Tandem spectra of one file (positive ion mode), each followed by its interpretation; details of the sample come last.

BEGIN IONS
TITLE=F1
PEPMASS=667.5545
115.086 100 C5H11N2O+
667.561 69 C39H75N2O6+ precursor
116.070 27 C5H10NO2+
70.065 24 C4H8N+
352.285 20 C21H38NO3+
133.097 10 C5H13N2O2+
351.300 9 C21H39N2O2+
369.311 6 C21H41N2O3+
116.088 6
333.290 6 C21H37N2O+
159.076 6 C6H11N2O3+
353.288 4
237.221 4 C16H29O+
141.066 2
END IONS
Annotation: Likely formula C39H74N2O6 ([M+H]+, ion C39H75N2O6+). Likely class: Carboxylic acids and derivatives. Estimated probability 0.88. It comes off at 18.6 min.
Candidates for C39H74N2O6 [M+H]+, with the chance of each: CCCCCCC=CCCCCCCCC(O)CC(=O)OC(CCCCCCCCCCCCC)CC(=O)NC(CCCN)C(=O)O (in silico) (0.11); not listed (0.89)

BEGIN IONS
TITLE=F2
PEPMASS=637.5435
115.086 100 C5H11N2O+
70.065 29 C4H8N+
116.070 21 C5H10NO2+
637.552 17 C38H73N2O5+ precursor
133.096 9 C5H13N2O2+
352.286 6 C21H38NO3+
324.254 6 C19H34NO3+
116.088 5
305.259 4 C19H33N2O+
159.076 4 C6H11N2O3+
323.269 4
83.086 3
97.101 3
341.280 2
END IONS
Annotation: Likely formula C38H72N2O5 ([M+H]+, ion C38H73N2O5+). Likely class: Carboxylic acids and derivatives. Estimated probability 0.92. It comes off at 19.5 min.
Candidates for C38H72N2O5 [M+H]+, with the chance of each: CCCCCCCCC=CCCCCCCCC(=O)OC(CCCCCCC)CCCCCCC(=O)NC(CCCN)C(=O)O (0.12); CCCCCCC=CCCCCCCCC(=O)OC(CCCCCCCC)CCCCCCCC(=O)NC(CCCN)C(=O)O (0.04); CCCCCCCCC=CCCCCCCCC(=O)OC(CCCCCCCCCCCC)CC(=O)NC(CCCN)C(=O)O (in silico) (0.04); CCCCCCCCC=CCCCCCCCCCC(=O)OC(CCCCCC)CCCCCC(=O)NC(CCCN)C(=O)O (0.03); not listed (0.77)

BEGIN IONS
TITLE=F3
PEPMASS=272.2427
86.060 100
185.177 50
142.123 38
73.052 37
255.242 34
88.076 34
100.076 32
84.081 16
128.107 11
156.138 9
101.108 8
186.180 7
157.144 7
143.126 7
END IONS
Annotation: Low-mass fragments fit 84.081 C5H10N+. Possible markers: 84.081 (lysine or pipecolate immonium). It comes off at 19.6 min.

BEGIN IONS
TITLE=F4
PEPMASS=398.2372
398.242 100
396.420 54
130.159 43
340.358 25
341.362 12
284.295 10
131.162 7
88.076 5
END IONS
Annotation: Tentative composition C21H33N3NaO3+. This ion alone may not settle the call. It comes off at 20.9 min.

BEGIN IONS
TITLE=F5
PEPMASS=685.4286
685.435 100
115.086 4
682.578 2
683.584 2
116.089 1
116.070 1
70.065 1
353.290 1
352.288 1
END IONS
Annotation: Low-mass fragments fit 116.070 C5H10NO2+, 115.086 C5H11N2O+, 70.065 C4H8N+. Possible markers: 70.065 (proline immonium). It comes off at 22.5 min.

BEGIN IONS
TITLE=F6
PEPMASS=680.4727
115.086 100
663.453 86 C42H64O4P+ (loss of NH3)
495.266 71 C30H40O4P+
664.455 40
439.203 29 C26H32O4P+
551.328 27 C34H48O4P+
116.071 24
496.269 22
352.284 18
70.065 15
351.300 12 C19H44O3P+
552.334 7
369.311 7
665.457 7
END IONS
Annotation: Tentative composition C42H67NO4P+. Likely class: Organic phosphoric acids and derivatives. Estimated probability 0.83. It comes off at 22.6 min.

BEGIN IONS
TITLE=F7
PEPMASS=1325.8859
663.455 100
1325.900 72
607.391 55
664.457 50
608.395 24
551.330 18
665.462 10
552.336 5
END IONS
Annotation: Tentative composition C84H127O8P2+. This ion alone may not settle the call. Much of the strong signal is not assigned to this ion. It comes off at 22.7 min.

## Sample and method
Source: Burkholderia
Acquired on: impact
Medium: LB
Extract: ethyl acetate
Time: 48 h
Strain: Burkholderia cenocepacia K56-2
Study: Burkholderia trimethoprim LB
